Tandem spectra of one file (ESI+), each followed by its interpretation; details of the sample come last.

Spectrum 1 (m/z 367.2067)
367.2080|100 [C18H32NaO6+ precursor]
207.0988|70 [C10H16NaO3+]
333.2034|47
221.1137|33 [C11H18NaO3+]
365.1952|14
279.1228|12 [C13H20NaO5+ (loss of C5H12O)]
331.1895|11
349.1977|11 [C18H30NaO5+ (loss of H2O)]
135.0775|10 [C7H12NaO+]
334.2108|9
205.1237|9
205.0802|9
323.1582|7
317.2059|7
195.1007|7
277.1038|7
364.8513|6
365.1518|6
280.1397|6
149.0963|6 [C10H13O+]
261.1114|5
302.0915|5
150.1021|5
196.9427|5
180.0867|5
247.1404|5
152.0750|5
267.8947|5
Result: Ion formula probably C18H32NaO6+. This scan alone may not settle the call. Observed at 3.6 min.

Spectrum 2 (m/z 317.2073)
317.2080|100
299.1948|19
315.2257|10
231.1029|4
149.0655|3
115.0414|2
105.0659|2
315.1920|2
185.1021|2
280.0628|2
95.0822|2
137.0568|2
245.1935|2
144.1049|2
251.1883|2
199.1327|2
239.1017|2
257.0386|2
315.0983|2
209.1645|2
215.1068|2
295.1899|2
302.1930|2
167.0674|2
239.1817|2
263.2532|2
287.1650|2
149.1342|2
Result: Ion formula probably C18H30NaO3+. This ion alone may not settle the call. Observed at 4.5 min.

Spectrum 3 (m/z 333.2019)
207.0996|100
287.1623|52 [C16H24NaO3+ (loss of C2H6O)]
333.2041|51 [C18H30NaO4+ precursor]
247.1301|32
206.1281|18
315.1947|12 [C18H28NaO3+ (loss of H2O)]
133.0617|11 [C7H10NaO+]
208.1024|10
288.1653|9
229.0799|9
248.1359|7
275.2021|6 [C18H27O2+ (loss of H3NaO2)]
195.1000|5
Result: Likely formula C18H30O4 ([M+Na]+, ion C18H30NaO4+). This scan alone may not settle the call. Observed at 5.0 min.

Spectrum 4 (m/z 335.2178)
247.1304|100 [C13H20NaO3+ (loss of C5H12O)]
335.2195|57 [C18H32NaO4+ precursor]
206.1261|24
207.1000|22 [C10H16NaO3+]
317.2087|17 [C18H30NaO3+ (loss of H2O)]
248.1304|12
205.1156|10
175.1114|10 [C12H15O+]
318.2151|9
235.1301|7 [C12H20NaO3+]
195.0982|7 [C9H16NaO3+]
135.0787|6
207.1351|6 [C11H20NaO2+]
264.1324|6
121.0271|6
258.2015|6
152.0872|5
333.2007|5
333.1464|5
189.1286|5
316.2048|5
258.2811|5
275.1595|5 [C15H24NaO3+ (loss of C3H8O)]
93.0708|4 [C7H9+]
269.1093|4
294.2380|4
235.0751|4
122.0772|4
Result: Likely formula C18H32O4 ([M+Na]+, ion C18H32NaO4+). This scan alone may not settle the call. Observed at 5.7 min.

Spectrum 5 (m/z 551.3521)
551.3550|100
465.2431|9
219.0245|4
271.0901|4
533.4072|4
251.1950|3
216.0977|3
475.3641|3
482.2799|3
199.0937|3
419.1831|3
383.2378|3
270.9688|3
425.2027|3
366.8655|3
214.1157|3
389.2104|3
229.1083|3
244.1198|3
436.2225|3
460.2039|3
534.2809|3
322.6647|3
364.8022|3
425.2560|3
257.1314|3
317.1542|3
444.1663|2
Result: Ion formula probably C29H52NaO8+. This ion alone may not settle the call. Observed at 6.3 min.

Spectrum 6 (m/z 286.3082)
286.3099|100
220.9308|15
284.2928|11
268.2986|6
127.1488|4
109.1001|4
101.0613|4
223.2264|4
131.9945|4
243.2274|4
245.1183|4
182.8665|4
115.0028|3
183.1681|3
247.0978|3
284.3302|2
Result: Ion formula probably C18H40NO+. This scan alone may not settle the call. Observed at 8.8 min.

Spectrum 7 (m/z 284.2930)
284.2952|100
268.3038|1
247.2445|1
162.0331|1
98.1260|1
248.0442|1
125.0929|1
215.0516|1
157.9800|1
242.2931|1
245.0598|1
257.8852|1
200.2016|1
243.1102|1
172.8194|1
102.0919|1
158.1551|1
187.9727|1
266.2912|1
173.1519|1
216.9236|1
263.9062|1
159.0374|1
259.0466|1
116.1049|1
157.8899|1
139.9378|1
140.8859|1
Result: Ion formula probably C18H38NO+. This scan alone may not settle the call. Observed at 8.9 min.

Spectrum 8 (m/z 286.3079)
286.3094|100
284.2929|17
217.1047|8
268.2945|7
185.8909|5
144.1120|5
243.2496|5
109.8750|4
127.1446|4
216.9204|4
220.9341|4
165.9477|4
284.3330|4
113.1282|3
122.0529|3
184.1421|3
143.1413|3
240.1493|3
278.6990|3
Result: Composition C18H40NO+; not identified further. This scan alone may not settle the call. Observed at 9.0 min.

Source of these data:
Organism: Cyanobacteria
MS platform: maXis
Preparation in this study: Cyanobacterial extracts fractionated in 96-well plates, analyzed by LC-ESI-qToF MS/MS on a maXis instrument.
Method: LC-ESI-qToF MS/MS, maXis
Title: Cyanobacteria
